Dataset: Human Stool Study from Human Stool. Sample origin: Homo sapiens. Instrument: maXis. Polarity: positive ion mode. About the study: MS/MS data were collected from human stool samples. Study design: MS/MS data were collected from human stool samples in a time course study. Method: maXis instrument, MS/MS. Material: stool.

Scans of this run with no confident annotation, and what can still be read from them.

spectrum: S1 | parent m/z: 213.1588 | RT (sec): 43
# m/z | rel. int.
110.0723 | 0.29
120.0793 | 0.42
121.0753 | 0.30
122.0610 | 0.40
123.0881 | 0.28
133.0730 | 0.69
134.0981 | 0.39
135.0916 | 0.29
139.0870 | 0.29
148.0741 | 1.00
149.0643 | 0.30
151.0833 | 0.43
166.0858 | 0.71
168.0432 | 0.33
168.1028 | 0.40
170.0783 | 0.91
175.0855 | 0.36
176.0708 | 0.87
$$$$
Losses from the precursor: C2H7N to 168.1028.

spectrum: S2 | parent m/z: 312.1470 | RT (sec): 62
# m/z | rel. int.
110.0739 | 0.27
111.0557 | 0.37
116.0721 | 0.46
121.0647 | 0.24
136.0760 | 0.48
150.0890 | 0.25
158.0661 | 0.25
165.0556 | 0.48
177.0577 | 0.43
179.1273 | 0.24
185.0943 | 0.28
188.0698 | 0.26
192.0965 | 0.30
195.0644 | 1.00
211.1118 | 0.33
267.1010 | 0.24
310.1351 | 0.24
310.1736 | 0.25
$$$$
Fragments with one fitting formula: 116.0721 C5H10NO2+.

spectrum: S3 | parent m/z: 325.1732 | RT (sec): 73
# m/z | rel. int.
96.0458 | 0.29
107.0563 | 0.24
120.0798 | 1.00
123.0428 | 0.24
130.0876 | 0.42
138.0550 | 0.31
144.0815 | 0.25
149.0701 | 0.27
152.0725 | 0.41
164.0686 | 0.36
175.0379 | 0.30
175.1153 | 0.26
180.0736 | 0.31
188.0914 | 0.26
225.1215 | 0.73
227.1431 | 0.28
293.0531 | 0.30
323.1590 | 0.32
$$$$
No annotation.

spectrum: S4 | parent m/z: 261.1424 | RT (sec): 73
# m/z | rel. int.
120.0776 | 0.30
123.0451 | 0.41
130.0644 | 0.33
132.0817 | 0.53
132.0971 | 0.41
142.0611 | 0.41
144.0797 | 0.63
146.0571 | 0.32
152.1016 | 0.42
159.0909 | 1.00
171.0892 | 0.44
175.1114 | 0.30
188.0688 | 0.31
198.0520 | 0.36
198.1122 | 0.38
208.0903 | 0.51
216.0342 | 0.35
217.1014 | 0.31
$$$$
Unassigned.

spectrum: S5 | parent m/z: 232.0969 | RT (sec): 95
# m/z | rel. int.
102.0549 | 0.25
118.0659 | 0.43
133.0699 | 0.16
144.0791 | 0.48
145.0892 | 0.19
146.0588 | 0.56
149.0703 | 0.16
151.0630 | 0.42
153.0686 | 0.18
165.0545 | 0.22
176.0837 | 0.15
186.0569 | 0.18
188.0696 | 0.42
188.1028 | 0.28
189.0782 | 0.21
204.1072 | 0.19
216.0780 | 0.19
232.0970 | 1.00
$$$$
Tentative composition C13H14NO3+.
Peak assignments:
  102.0549 C4H8NO2+
  118.0659 C8H8N+
  144.0791 C10H10N+ (C3H4O3 lost)
  146.0588 C9H8NO+ (C4H6O2 lost)
  153.0686 C12H9+ (CH5NO3 lost)
  165.0545 C9H9O3+ (C4H5N lost)
  186.0569 C11H8NO2+ (C2H6O lost)
  188.0696 C11H10NO2+ (C2H4O lost)
  232.0970 precursor

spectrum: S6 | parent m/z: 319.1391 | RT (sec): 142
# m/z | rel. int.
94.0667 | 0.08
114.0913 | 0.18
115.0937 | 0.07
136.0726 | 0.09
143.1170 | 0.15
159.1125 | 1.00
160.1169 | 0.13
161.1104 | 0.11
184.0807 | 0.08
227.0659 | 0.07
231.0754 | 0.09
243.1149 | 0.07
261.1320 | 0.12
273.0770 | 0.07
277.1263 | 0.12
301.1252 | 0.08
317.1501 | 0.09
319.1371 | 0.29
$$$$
Losses from the precursor: C2H2O to 277.1263. Fragments with one fitting formula: 94.0667 C6H8N+.

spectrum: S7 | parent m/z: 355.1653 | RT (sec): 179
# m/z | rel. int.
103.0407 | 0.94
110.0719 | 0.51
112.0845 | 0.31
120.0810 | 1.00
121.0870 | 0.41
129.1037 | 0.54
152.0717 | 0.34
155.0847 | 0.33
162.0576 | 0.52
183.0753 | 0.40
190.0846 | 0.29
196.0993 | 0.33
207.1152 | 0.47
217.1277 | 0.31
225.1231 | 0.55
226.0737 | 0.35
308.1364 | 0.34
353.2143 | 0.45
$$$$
Tentative composition C20H23N2O4+.
Candidates, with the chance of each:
  CC(=O)NC(Cc1ccccc1)C(=O)NC(Cc1ccccc1)C(=O)O as [M+H]+ (0.07)
  Medroxalol, CC(CCc1ccc2c(c1)OCO2)NCC(O)c1ccc(O)c(C(N)=O)c1 as [M+H-H2O]+ (0.04)
  not listed (0.89)
Peak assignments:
  103.0407 C4H7O3+
  120.0810 C8H10N+
  129.1037 C6H13N2O+
  152.0717 C8H10NO2+
  155.0847 C12H11+
  183.0753 C8H11N2O3+
  190.0846 C11H12NO2+
  225.1231 C11H17N2O3+

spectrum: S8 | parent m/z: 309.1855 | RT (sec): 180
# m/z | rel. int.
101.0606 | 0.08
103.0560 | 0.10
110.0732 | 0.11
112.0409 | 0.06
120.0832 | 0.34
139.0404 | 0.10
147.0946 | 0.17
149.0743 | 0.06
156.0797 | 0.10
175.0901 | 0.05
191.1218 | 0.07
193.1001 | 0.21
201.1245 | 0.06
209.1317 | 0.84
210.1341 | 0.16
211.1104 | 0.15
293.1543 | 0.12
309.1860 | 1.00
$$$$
Ranked ion formulas (unconfirmed): C13H29N2O4S+, score 0.42. Fragments with one fitting formula: 112.0409 C5H6NO2+.

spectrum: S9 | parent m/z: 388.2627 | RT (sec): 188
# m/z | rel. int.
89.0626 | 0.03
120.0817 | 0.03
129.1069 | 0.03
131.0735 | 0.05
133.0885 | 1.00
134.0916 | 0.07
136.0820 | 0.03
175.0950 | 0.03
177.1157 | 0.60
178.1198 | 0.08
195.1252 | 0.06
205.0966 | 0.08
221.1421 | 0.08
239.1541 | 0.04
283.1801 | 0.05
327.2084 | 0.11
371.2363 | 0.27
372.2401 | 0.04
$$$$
Ranked ion formulas (unconfirmed): C22H34N3O3+, score 0.17. Losses from the precursor: NH3 to 371.2363.

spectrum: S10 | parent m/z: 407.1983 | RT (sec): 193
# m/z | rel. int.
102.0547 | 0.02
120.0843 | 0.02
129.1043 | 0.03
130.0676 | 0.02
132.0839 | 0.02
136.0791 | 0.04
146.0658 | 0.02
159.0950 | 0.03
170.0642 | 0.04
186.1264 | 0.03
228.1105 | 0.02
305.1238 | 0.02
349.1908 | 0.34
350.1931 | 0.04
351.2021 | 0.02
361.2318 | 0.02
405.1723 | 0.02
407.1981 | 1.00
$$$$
Ranked ion formulas (unconfirmed): C21H31N2O4S+, score 0.09.

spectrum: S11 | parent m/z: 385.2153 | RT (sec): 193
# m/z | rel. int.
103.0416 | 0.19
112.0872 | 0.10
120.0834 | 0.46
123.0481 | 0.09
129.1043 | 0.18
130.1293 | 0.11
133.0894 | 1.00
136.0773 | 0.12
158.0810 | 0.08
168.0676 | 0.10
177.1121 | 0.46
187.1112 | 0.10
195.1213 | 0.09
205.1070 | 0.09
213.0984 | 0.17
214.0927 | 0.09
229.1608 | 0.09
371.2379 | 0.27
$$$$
Ranked ion formulas (unconfirmed): C19H33N2O4S+, score 0.11.

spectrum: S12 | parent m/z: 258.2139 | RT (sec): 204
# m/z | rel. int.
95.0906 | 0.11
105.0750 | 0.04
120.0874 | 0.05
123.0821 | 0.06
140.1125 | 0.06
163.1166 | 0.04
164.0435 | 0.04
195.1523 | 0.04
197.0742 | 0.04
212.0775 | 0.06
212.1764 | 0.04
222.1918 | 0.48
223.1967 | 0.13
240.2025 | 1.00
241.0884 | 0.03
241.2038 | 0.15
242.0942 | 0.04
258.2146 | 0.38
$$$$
Losses from the precursor: H2O to 240.2025, 2 H2O to 222.1918.

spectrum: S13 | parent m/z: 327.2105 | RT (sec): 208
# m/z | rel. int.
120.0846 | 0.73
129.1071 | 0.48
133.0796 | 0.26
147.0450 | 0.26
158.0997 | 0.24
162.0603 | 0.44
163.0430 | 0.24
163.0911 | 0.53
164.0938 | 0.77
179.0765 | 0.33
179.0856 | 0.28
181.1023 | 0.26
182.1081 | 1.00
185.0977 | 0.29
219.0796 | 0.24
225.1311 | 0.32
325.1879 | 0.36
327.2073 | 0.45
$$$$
Ranked ion formulas (unconfirmed): C17H31N2O2S+, score 0.10.

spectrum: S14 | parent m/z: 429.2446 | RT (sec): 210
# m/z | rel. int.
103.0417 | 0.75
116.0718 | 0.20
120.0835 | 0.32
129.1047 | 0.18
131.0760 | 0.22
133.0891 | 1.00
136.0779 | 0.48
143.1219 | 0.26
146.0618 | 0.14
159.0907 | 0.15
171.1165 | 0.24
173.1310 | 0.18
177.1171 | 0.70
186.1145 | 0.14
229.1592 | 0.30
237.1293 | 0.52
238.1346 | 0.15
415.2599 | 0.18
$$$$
Fragments with one fitting formula: 116.0718 C5H10NO2+.

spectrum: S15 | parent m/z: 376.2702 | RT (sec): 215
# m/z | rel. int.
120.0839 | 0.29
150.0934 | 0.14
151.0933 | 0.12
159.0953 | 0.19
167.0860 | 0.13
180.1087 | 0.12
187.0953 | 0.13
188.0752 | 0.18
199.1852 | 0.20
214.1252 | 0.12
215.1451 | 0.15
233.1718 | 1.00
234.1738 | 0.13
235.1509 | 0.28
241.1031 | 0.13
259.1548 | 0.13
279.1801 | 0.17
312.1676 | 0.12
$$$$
No annotation.

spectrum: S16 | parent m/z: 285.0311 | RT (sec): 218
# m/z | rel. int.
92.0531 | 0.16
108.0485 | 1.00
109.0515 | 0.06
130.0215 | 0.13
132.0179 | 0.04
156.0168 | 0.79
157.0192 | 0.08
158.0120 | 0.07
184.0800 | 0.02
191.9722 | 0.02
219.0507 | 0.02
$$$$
Ranked ion formulas (unconfirmed): C7H14N2O6PS+, score 0.08.

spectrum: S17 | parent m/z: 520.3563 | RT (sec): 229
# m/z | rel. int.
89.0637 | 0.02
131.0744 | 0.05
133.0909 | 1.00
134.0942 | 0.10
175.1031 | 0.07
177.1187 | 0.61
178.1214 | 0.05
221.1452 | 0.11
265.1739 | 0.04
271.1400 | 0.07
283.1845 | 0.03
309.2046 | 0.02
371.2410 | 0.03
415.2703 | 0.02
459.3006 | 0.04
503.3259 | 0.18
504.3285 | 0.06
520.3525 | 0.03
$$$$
Ranked ion formulas (unconfirmed): C29H50N3O3S+, score 0.35.

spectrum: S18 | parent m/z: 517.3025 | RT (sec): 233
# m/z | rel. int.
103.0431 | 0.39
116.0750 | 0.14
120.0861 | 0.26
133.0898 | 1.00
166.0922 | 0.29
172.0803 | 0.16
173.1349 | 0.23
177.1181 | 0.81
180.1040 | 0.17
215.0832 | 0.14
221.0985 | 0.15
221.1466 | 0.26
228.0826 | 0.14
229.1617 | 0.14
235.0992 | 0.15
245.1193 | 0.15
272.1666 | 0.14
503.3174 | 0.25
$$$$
Tentative composition C23H49O10S+. The call may need more than this one scan. Some main peaks are unassigned, so the spectrum may be mixed.

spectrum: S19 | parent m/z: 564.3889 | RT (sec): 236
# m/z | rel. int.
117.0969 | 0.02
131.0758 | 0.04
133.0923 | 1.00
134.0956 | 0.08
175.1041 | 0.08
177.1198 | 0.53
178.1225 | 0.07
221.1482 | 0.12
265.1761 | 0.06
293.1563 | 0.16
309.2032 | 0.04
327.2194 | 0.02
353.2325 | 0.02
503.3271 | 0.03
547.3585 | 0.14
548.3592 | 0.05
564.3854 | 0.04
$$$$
Ranked ion formulas (unconfirmed): C28H58N3O4S2+, score 0.08. Losses from the precursor: NH3 to 547.3585.

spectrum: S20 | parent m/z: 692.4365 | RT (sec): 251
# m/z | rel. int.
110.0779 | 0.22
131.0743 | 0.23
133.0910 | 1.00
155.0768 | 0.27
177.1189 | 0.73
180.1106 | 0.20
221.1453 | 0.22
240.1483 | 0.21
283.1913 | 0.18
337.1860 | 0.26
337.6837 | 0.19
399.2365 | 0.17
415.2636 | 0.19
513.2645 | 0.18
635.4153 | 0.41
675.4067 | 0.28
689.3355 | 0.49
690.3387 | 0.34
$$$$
Losses from the precursor: NH3 to 675.4067.

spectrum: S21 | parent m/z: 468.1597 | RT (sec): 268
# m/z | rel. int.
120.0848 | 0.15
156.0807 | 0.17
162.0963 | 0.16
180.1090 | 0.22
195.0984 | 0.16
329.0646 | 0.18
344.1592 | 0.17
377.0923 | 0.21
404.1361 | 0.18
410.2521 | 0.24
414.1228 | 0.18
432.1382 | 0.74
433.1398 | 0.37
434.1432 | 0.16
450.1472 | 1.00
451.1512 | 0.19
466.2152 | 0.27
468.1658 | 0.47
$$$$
Ranked ion formulas (unconfirmed): C22H25F3N3O3S+, score 0.11; C21H27FN3O6S+, score 0.11. Losses from the precursor: H2O to 450.1472, 2 H2O to 432.1382.

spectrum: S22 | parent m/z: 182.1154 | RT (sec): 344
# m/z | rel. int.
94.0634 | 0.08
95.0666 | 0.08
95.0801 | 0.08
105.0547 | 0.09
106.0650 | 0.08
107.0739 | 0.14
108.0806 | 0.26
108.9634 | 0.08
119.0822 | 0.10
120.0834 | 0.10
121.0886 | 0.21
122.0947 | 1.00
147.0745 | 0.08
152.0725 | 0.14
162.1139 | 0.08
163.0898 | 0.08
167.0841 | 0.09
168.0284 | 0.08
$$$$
Ranked ion formulas (unconfirmed): C10H16NO2+, score 0.20. Losses from the precursor: C2H4O2 to 122.0947.

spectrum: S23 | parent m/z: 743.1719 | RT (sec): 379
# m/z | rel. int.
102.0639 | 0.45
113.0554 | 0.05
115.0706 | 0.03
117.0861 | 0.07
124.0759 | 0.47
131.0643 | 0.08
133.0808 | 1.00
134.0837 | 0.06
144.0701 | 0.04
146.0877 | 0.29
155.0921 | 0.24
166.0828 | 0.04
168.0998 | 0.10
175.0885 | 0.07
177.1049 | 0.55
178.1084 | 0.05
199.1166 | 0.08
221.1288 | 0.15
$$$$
[M+H]+ of C34H30N8O8S2, probably CC1=NN(c2ccc(C)cc2)C(=O)C1N=Nc1ccc(-c2ccc(N=NC3C(=O)N(c4ccc(C)cc4)N=C3C)cc2S(=O)(=O)O)c(S(=O)(=O)O)c1.
Peak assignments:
  124.0759 C7H10NO+
  131.0643 C5H11N2S+
  133.0808 C5H13N2S+
  155.0921 C6H11N4O+
  177.1049 C7H17N2OS+

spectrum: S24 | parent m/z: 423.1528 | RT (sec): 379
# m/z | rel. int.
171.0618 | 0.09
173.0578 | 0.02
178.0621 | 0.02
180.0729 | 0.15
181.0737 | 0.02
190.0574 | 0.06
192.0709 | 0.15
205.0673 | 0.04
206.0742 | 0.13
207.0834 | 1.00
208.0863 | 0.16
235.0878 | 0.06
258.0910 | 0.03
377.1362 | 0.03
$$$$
Unknown.

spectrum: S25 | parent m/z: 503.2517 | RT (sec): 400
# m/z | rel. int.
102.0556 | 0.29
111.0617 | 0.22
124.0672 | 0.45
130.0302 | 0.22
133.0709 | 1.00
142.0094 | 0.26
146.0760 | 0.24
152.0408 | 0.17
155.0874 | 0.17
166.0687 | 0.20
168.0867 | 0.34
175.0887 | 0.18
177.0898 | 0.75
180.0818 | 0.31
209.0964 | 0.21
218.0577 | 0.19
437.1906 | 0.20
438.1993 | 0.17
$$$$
Fragments with one fitting formula: 102.0556 C4H8NO2+.
